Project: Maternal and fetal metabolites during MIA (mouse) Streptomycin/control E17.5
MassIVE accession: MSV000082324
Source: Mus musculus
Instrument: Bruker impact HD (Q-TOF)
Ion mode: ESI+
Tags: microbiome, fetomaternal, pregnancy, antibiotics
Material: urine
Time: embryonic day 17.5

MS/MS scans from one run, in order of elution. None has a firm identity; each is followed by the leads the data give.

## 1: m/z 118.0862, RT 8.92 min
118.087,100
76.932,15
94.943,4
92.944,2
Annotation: Best ion formula, uncertain: C5H12NO2+.

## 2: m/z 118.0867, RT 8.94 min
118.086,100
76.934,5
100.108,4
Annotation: Best ion formula, uncertain: C5H12NO2+. A better scan would help confirm this.

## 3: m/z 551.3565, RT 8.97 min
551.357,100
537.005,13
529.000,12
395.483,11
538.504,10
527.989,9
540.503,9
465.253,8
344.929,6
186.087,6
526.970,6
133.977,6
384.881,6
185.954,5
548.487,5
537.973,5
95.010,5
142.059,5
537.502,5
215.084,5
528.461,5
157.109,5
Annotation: Best ion formula, uncertain: C29H52NaO8+. Another ion of the same compound would help confirm this.

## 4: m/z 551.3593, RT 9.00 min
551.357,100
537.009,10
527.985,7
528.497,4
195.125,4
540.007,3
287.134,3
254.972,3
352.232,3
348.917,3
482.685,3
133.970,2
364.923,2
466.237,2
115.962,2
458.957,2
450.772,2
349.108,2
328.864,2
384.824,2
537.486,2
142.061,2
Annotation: Best ion formula, uncertain: C29H52NaO8+. Another ion of the same compound would help confirm this.

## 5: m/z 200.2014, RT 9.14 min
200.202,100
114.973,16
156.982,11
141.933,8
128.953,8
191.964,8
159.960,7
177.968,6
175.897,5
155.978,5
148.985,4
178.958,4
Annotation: Best ion formula, uncertain: C12H26NO+.

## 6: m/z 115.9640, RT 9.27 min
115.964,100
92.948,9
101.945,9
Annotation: Reads as inorganic or metal-containing ion. A better scan would help confirm this.

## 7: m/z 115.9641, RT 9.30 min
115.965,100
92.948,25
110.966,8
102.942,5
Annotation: Reads as inorganic or metal-containing ion. A better scan would help confirm this.

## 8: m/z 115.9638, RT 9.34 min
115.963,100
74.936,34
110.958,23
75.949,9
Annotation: Reads as inorganic or metal-containing ion. A better scan would help confirm this.

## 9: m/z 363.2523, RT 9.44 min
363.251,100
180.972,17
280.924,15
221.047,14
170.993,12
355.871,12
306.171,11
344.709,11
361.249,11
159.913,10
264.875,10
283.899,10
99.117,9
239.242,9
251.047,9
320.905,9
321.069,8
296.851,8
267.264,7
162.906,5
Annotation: Best ion formula, uncertain: C22H35O4+. A better scan would help confirm this. Some main peaks are unassigned, so the spectrum may be mixed.

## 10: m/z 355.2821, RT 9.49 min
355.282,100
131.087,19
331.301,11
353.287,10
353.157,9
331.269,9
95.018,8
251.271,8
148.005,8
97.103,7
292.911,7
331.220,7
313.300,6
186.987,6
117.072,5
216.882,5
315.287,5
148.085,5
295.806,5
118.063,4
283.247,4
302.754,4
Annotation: Best ion formula, uncertain: C21H39O4+. A better scan would help confirm this.

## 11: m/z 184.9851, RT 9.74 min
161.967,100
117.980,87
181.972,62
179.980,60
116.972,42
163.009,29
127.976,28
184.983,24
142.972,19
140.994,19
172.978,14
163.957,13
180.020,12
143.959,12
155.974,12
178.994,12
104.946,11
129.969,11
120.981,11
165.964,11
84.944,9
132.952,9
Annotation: Reads as inorganic or metal-containing ion.

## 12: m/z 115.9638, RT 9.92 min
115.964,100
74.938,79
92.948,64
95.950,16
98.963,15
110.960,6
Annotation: Reads as inorganic or metal-containing ion. A better scan would help confirm this.

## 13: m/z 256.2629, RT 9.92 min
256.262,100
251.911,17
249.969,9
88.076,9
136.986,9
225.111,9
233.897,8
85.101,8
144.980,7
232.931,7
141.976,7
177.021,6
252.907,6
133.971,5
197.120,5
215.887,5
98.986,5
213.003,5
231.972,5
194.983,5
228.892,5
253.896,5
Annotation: No annotation.

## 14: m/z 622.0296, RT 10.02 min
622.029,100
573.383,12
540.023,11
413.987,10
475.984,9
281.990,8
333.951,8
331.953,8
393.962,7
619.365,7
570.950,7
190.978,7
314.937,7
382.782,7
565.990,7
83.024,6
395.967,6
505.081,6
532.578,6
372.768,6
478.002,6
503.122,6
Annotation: Not annotated.

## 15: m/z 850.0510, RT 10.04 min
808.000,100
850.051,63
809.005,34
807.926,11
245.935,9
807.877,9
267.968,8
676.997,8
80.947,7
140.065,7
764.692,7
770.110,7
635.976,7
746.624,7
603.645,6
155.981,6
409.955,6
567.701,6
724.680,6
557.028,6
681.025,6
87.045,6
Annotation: Neutral losses: C3H6 to 808.000.

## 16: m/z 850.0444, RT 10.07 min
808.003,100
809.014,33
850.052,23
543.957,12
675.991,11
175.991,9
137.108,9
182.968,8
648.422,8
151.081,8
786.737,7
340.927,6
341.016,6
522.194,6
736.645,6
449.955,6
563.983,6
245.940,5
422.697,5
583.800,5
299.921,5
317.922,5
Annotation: Neutral losses: C3H6 to 808.003.

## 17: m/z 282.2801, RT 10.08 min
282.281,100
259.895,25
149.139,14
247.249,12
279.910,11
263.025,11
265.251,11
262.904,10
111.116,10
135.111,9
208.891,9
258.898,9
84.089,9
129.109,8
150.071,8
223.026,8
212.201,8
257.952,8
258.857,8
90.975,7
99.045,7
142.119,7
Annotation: Best ion formula, uncertain: C18H36NO+.

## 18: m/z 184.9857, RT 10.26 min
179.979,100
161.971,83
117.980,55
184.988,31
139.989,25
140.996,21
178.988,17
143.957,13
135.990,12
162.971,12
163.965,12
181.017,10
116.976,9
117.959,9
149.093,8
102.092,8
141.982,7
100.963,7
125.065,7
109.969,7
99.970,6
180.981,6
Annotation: Reads as inorganic or metal-containing ion.

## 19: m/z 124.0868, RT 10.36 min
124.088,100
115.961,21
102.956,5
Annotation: Composition C6H10N3+; not identified further. A better scan would help confirm this.

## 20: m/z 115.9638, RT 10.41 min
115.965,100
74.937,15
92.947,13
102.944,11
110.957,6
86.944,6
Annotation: Reads as inorganic or metal-containing ion.

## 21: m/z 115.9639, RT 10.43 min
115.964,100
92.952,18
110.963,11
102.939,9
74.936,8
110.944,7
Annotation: Reads as inorganic or metal-containing ion. A better scan would help confirm this.

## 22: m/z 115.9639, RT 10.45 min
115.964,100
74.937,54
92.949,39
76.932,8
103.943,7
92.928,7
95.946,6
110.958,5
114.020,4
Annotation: Reads as inorganic or metal-containing ion.
